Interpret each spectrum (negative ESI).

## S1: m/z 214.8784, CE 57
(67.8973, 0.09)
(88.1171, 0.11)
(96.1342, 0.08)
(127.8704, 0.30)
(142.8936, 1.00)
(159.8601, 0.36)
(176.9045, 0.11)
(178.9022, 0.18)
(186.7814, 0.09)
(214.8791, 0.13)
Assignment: Likely inorganic or metal-containing ion. (p = 0.80). Retention time: 320 s.

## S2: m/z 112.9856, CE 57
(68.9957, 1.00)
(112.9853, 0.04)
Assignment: Tentatively Trifluoroacetic acid, O=C(O)C(F)(F)F (C2HF3O2, [M-H]-). Class: Carboxylic acids and derivatives. This scan alone may not settle the call. (p = 0.54). Retention time: 321 s.
Chance of each structure for C2HF3O2 [M-H]-: Trifluoroacetic acid, O=C(O)C(F)(F)F, p=54%; 2,2-difluoro-2-hydroxyacetyl fluoride, O=C(F)C(O)(F)F, p=9%; difluoromethyl carbonofluoridate, O=C(F)OC(F)F, p=4%; something else, p=33%
Annotated peaks: m/z 68.9957 CF3- (CO2 lost); m/z 112.9853 precursor

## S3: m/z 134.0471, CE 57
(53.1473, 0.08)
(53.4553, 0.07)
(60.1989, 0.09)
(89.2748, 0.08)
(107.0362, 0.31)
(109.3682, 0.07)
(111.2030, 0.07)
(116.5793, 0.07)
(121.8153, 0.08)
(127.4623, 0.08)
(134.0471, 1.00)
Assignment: Ion formula C5H4N5-; adduct and structure open. This scan alone may not settle the call. Retention time: 321 s.

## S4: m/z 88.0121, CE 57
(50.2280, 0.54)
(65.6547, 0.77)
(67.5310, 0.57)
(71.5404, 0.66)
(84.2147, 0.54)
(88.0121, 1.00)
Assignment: Ion formula C3H3O3-; adduct and structure open. What was isolated is the M+1 isotope of that ion. Retention time: 321 s.

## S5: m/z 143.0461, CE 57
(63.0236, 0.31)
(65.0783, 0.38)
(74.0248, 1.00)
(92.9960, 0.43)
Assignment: Ion formula C5H7N2O3-; adduct and structure open. Retention time: 322 s.

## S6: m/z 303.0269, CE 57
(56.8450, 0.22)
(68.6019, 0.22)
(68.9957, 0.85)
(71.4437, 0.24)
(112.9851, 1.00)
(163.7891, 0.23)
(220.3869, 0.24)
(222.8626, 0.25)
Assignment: Ion formula C8H10F3N2O5S-; adduct and structure open. Class: Carboxylic acids and derivatives. This ion alone may not settle the call. (p = 0.98). Retention time: 322 s.
Annotated peaks: m/z 68.9957 CF3-; m/z 112.9851 C2F3O2-

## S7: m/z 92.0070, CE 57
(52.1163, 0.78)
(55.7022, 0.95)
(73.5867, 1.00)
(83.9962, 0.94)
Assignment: Tentative composition C2H3O4-. What was isolated is the M+1 isotope of that ion. Retention time: 323 s.

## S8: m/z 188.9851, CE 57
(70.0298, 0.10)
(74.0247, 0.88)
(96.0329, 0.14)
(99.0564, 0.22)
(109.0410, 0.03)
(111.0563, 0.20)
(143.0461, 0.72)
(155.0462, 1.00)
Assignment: Unassigned. The spectrum may be mixed. Retention time: 324 s.

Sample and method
Sample origin: Homo sapiens
Acquired on: Thermo Q Exactive HF hybrid Orbitrap
Study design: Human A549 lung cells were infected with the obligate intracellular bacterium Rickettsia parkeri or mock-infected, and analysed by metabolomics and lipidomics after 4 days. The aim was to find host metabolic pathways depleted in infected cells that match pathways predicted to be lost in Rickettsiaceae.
Material: A549 cells
Strain: A549
Time: 4 days
Treatment: mock infection (DMEM only)
This injection: genotype: Human
Title: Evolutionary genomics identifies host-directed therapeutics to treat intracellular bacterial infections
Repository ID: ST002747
